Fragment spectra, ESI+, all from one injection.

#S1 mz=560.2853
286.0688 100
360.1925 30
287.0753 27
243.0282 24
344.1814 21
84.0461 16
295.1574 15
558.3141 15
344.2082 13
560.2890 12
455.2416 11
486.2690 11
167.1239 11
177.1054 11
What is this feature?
Formula: undetermined. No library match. Eluted at 210 s.

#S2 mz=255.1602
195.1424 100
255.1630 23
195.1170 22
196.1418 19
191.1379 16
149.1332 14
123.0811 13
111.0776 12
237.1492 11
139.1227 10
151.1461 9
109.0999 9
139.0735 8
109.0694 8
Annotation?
Ion formula C14H23O4+; adduct and structure open. This scan alone may not settle the call. Some main peaks are unassigned, so the spectrum may be mixed. Eluted at 203 s.

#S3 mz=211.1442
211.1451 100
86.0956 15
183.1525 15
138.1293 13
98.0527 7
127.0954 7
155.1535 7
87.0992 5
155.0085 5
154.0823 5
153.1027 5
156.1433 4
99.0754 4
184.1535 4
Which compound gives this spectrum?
Likely formula C11H18N2O2 ([M+H]+, ion C11H19N2O2+). Eluted at 211 s.

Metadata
Organism listed for the study: Homo sapiens
Instrument: maXis
Strain: Anaerostipes sp. 3 2 56FAA
Setting: anaerobic
Method: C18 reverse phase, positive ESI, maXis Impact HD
Material: culture supernatant
Medium: tryptic soy broth
Extract: SPE, 100% methanol elution
Dataset: HMP cultures full set
Accession: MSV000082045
